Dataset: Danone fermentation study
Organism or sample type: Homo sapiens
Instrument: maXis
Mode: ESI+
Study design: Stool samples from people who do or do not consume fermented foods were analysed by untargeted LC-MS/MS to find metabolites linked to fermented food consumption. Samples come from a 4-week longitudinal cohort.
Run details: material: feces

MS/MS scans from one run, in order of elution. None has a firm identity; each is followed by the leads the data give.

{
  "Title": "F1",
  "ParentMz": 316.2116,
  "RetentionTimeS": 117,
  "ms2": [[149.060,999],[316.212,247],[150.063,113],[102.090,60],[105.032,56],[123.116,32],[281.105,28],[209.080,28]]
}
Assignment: Ion formula probably C16H30NO5+. This scan alone may not settle the call.
Annotated peaks: 102.090 = C5H12NO+ | 149.060 = C9H9O2+ | 316.212 = precursor

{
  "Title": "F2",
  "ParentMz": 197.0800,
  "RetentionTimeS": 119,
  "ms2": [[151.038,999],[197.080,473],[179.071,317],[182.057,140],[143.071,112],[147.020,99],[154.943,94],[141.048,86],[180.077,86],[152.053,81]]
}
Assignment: C10H13O4+; most likely C10H12O4 as [M+H]+. No structure assigned.
Annotated peaks: 143.071 = C7H11O3+ loss of C3H2O | 151.038 = C8H7O3+ loss of C2H6O | 182.057 = C9H10O4+• | 197.080 = precursor

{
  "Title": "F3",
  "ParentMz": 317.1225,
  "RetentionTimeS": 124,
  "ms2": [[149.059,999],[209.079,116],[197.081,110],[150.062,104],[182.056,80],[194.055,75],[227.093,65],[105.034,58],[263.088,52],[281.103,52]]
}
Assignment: C14H21O8+; most likely C14H20O8 as [M+H]+. No structure assigned. This scan alone may not settle the call.
Annotated peaks: 105.034 = C7H5O+ | 149.059 = C9H9O2+ | 197.081 = C10H13O4+ | 281.103 = C14H17O6+ loss of 2 H2O

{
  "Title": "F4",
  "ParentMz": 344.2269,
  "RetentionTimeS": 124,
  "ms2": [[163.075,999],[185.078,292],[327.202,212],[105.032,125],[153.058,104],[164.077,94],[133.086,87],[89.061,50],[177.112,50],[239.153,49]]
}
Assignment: [M+NH4]+ of C14H30O8; best candidate, uncertain: heptaethylene glycol, OCCOCCOCCOCCOCCOCCOCCO. This scan alone may not settle the call.
Possible structures for C14H30O8 [M+NH4]+ (probability): heptaethylene glycol, OCCOCCOCCOCCOCCOCCOCCO (52%) | other (48%)
Annotated peaks: 133.086 = C6H13O3+ | 163.075 = C10H11O2+ | 177.112 = C8H17O4+ | 327.202 = C14H31O8+ loss of NH3

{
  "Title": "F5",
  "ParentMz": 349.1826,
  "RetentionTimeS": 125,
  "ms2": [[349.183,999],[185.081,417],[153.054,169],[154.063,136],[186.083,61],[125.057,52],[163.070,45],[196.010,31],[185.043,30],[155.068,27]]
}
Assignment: [M+Na]+ of C14H30O8; a weak lead is heptaethylene glycol, OCCOCCOCCOCCOCCOCCOCCO or something close to it. Another ion of the same compound would help confirm this.
Annotated peaks: 125.057 = C5H10NaO2+ | 153.054 = C8H9O3+ | 154.063 = C8H10O3+• | 185.081 = C9H13O4+ | 349.183 = precursor

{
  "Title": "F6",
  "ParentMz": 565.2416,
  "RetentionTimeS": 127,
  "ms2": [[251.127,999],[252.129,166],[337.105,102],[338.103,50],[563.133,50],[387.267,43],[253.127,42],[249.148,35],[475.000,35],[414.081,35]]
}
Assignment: Ion formula probably C30H38NaO9+. This scan alone may not settle the call.
Possible structures for C30H38O9 [M+Na]+ (probability): 7-Deacetoxy-7-Oxokhivorin, CC(=O)OC1CC(OC(C)=O)C2(C)C(CC(=O)C3(C)C2CCC2(C)C(c4ccoc4)OC(=O)C4OC423)C1(C)C (16%) | other (84%)
Annotated peaks: 251.127 = C14H19O4+ | 253.127 = C10H21O7+

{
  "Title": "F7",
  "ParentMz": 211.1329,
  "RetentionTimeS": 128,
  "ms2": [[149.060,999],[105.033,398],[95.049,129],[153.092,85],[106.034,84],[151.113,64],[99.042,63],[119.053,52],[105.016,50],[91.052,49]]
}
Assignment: C12H19O3+; most likely C12H18O3 as [M+H]+. No structure assigned. This scan alone may not settle the call.
Annotated peaks: 95.049 = C6H7O+ | 105.033 = C7H5O+ | 149.060 = C9H9O2+ loss of C3H10O | 153.092 = C9H13O2+ loss of C3H6O

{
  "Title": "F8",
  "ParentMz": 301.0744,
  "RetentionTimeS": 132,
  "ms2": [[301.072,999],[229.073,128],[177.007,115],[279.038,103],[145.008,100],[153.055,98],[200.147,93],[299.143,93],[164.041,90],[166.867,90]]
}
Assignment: Ion formula probably C16H14ClN2O2+. This scan alone may not settle the call.

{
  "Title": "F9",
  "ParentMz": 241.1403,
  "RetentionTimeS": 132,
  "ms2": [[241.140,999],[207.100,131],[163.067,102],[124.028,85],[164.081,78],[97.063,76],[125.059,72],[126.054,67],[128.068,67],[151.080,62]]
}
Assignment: Ion formula probably C11H22NaO4+. This scan alone may not settle the call.

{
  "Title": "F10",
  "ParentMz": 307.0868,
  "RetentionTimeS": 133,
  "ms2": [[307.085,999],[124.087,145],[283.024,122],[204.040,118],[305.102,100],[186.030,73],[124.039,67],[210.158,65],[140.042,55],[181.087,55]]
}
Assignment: Ion formula C13H15N4O3S+; adduct and structure open. This scan alone may not settle the call.

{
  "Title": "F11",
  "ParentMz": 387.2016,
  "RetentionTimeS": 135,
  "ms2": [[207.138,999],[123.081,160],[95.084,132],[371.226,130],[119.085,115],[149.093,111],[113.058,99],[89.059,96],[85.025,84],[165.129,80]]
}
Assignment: C19H31O8+; most likely C19H30O8 as [M+H]+. No structure assigned.
Possible structures for C19H30O8 [M+H]+ (probability): Citroside A, CC(=O)C=C=C1C(C)(C)CC(O)CC1(C)OC1OC(CO)C(O)C(O)C1O (15%) | CC(=O)C=C(O)C1=C(C)CC(OC2OC(CO)C(O)C(O)C2O)CC1(C)C (4%) | Macarangioside D, CC(C=CC1C(CO)=CC(=O)CC1(C)C)OC1OC(CO)C(O)C(O)C1O (4%) | other (77%)
Annotated peaks: 89.059 = C4H9O2+ | 119.085 = C9H11+ | 123.081 = C8H11O+ | 207.138 = C13H19O2+

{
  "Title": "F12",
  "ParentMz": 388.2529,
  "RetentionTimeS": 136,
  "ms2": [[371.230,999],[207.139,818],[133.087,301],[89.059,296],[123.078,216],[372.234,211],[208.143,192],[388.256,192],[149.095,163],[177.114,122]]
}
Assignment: Ion formula probably C16H38NO9+. This scan alone may not settle the call.

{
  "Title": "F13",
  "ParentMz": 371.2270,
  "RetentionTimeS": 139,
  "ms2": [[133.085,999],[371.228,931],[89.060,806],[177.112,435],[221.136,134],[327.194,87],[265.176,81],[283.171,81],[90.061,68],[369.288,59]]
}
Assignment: Ion formula C16H35O9+; adduct and structure open. This scan alone may not settle the call.
Annotated peaks: 89.060 = C4H9O2+ | 133.085 = C6H13O3+ | 177.112 = C8H17O4+ | 371.228 = precursor

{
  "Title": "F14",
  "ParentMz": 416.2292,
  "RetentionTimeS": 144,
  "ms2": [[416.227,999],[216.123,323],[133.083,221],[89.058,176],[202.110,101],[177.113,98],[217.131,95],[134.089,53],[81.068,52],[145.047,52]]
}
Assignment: Ion formula C20H34NO8+; adduct and structure open. This scan alone may not settle the call.

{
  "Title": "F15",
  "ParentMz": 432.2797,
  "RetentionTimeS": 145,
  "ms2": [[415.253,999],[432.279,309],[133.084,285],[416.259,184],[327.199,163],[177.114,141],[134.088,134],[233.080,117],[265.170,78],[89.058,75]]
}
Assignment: Ion formula probably C18H42NO10+. Another ion of the same compound would help confirm this.
Annotated peaks: 177.114 = C11H15NO+• | 327.199 = C14H31O8+ | 415.253 = C18H39O10+ loss of NH3 | 432.279 = precursor

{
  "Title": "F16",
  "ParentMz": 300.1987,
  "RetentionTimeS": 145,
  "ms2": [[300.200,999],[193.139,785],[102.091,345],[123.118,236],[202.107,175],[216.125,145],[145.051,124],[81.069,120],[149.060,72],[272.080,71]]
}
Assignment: Low-mass fragments fit 123.118 C9H15+, 81.069 C6H9+.

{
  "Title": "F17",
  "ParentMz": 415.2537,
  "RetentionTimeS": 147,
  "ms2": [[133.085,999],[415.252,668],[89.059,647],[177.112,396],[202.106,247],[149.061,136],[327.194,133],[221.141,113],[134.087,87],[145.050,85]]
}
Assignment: Likely Nonaethylene glycol, OCCOCCOCCOCCOCCOCCOCCOCCOCCO (C18H38O10, [M+H]+). This scan alone may not settle the call.
Possible structures for C18H38O10 [M+H]+ (probability): Nonaethylene glycol, OCCOCCOCCOCCOCCOCCOCCOCCOCCO (74%) | OCCOCCOCCOCC(COCCO)COCCOCCOCCO (3%) | OCCOCCOCCOCCOCCOCC(O)CCC(CO)(CO)CO (3%) | other (20%)
Annotated peaks: 89.059 = C4H9O2+ (piece *CCOCCO) | 133.085 = C6H13O3+ (piece *CCOCCOCCO) | 177.112 = C8H17O4+ (piece *CCOCCOCCOCCO) | 415.252 = precursor

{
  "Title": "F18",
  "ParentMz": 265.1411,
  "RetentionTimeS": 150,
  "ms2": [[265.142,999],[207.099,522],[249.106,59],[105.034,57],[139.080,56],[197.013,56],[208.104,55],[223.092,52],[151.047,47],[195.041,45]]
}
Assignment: Ion formula probably C13H22NaO4+.
Annotated peaks: 105.034 = C7H5O+ | 207.099 = C10H16NaO3+ loss of C3H6O | 265.142 = precursor

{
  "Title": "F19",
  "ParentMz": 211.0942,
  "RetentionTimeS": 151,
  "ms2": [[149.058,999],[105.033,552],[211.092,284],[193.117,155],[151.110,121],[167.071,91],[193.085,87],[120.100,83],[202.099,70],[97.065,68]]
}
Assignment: Ion formula probably C9H16NaO4+. This scan alone may not settle the call.
Annotated peaks: 97.065 = C6H9O+ | 105.033 = C7H5O+ | 149.058 = C7H10NaO2+ loss of C2H6O2 | 211.092 = precursor

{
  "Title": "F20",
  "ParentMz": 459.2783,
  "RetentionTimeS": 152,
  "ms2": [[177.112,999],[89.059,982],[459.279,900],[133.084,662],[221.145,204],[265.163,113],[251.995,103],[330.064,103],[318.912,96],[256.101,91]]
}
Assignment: Likely decaethylene glycol, OCCOCCOCCOCCOCCOCCOCCOCCOCCOCCO (C20H42O11, [M+H]+). Class: Organooxygen compounds.
Possible structures for C20H42O11 [M+H]+ (probability): decaethylene glycol, OCCOCCOCCOCCOCCOCCOCCOCCOCCOCCO (70%) | other (30%)
Annotated peaks: 89.059 = C4H9O2+ (piece *CCOCCO) | 177.112 = C8H17O4+ (piece *CCOCCOCCOCCO) | 265.163 = C12H25O6+ (piece *CCOCCOCCOCCOCCOCCO) | 459.279 = precursor

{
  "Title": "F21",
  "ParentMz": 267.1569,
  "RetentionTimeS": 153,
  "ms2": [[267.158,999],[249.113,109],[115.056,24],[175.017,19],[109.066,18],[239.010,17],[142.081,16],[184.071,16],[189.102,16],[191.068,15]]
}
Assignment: Ion formula C13H24NaO4+; adduct and structure open. This scan alone may not settle the call.

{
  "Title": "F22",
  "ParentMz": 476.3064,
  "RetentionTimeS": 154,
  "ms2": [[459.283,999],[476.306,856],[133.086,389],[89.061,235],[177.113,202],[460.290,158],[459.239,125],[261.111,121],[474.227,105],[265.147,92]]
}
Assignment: Ion formula probably C20H46NO11+.

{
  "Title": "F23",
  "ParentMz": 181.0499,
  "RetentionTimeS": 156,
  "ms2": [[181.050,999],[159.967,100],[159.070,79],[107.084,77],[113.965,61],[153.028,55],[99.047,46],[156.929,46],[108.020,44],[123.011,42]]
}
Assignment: Ion formula probably C9H9O4+. This scan alone may not settle the call.

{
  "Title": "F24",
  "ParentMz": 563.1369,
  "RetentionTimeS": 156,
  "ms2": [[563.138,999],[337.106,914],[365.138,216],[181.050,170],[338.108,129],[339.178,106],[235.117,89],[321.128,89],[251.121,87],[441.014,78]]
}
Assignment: Ion formula probably C24H28NaO14+. This scan alone may not settle the call.
Annotated peaks: 181.050 = C9H9O4+ | 235.117 = C10H19O6+ | 563.138 = precursor

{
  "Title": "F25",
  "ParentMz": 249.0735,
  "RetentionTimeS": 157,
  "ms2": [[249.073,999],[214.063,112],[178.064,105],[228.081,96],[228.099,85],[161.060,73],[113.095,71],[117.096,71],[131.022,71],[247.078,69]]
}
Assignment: Ion formula probably C11H14NaO5+. This scan alone may not settle the call.

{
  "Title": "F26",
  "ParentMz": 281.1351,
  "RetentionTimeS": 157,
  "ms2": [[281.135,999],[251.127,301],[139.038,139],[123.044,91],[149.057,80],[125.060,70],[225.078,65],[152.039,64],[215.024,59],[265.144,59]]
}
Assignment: Low-mass fragments fit 125.060 C7H9O2+.

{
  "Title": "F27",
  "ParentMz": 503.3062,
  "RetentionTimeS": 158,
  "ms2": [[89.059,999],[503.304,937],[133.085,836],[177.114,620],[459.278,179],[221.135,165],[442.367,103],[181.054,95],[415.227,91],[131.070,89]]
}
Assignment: Likely undecaethylene glycol, OCCOCCOCCOCCOCCOCCOCCOCCOCCOCCOCCO (C22H46O12, [M+H]+). Class: Organooxygen compounds.
Possible structures for C22H46O12 [M+H]+ (probability): undecaethylene glycol, OCCOCCOCCOCCOCCOCCOCCOCCOCCOCCOCCO (83%) | other (17%)
Annotated peaks: 89.059 = C4H9O2+ (piece *CCOCCO) | 131.070 = C6H11O3+ | 133.085 = C6H13O3+ (piece *CCOCCOCCO) | 459.278 = C20H43O11+ loss of C2H4O | 503.304 = precursor

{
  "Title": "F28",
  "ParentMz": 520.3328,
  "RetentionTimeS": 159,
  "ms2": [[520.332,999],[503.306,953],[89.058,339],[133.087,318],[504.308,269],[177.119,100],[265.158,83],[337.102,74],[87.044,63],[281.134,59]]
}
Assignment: Likely undecaethylene glycol, OCCOCCOCCOCCOCCOCCOCCOCCOCCOCCOCCO (C22H46O12, [M+NH4]+). This scan alone may not settle the call.
Possible structures for C22H46O12 [M+NH4]+ (probability): undecaethylene glycol, OCCOCCOCCOCCOCCOCCOCCOCCOCCOCCOCCO (78%) | other (22%)
Annotated peaks: 87.044 = C4H7O2+ | 133.087 = C6H13O3+ (piece *CCOCCOCCO) | 265.158 = C19H21O+ | 503.306 = C22H47O12+ loss of NH3 | 520.332 = precursor

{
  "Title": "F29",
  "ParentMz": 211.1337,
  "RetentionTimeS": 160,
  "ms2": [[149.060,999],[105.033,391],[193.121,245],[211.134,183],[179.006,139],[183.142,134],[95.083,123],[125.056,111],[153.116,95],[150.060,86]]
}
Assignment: Ion formula probably C12H19O3+.
Annotated peaks: 105.033 = C7H5O+ | 149.060 = C9H9O2+ loss of C3H10O | 193.121 = C12H17O2+ loss of H2O | 211.134 = precursor

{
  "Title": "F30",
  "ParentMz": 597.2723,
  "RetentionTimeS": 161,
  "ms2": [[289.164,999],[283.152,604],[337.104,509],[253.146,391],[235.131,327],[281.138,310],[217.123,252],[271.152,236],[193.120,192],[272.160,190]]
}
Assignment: Ion formula probably C26H45O15+. This scan alone may not settle the call.

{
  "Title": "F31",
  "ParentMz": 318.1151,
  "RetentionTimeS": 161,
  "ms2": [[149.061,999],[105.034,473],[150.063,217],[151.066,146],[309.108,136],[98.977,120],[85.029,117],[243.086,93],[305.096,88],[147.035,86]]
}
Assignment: Low-mass fragments fit 85.029 C4H5O2+.

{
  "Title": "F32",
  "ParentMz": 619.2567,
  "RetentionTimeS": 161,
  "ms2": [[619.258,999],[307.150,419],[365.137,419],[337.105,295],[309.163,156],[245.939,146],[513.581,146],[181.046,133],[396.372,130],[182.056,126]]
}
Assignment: Ion formula probably C26H44NaO15+. Another ion of the same compound would help confirm this.

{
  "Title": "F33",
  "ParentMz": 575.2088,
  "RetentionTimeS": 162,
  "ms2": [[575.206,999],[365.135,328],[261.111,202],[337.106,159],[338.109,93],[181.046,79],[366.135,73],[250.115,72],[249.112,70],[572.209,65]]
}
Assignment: Ion formula probably C27H36NaO12+. This scan alone may not settle the call.
Annotated peaks: 181.046 = C7H10NaO4+ | 249.112 = C14H17O4+ | 365.135 = C20H22NaO5+ | 575.206 = precursor

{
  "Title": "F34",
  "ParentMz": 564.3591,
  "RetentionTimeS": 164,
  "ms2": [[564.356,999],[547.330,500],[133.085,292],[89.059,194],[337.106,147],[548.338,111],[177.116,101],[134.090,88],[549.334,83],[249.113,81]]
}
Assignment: Likely dodecaethylene glycol, OCCOCCOCCOCCOCCOCCOCCOCCOCCOCCOCCOCCO (C24H50O13, [M+NH4]+).
Possible structures for C24H50O13 [M+NH4]+ (probability): dodecaethylene glycol, OCCOCCOCCOCCOCCOCCOCCOCCOCCOCCOCCOCCO (83%) | COC(COCCOCCOCCOCCOCCOCCOCCOCCOCCOCCO)OC (5%) | other (12%)
Annotated peaks: 89.059 = C4H9O2+ (piece *CCOCCO) | 133.085 = C6H13O3+ (piece *CCOCCOCCO) | 249.113 = C14H17O4+ | 547.330 = C24H51O13+ loss of NH3 | 564.356 = precursor
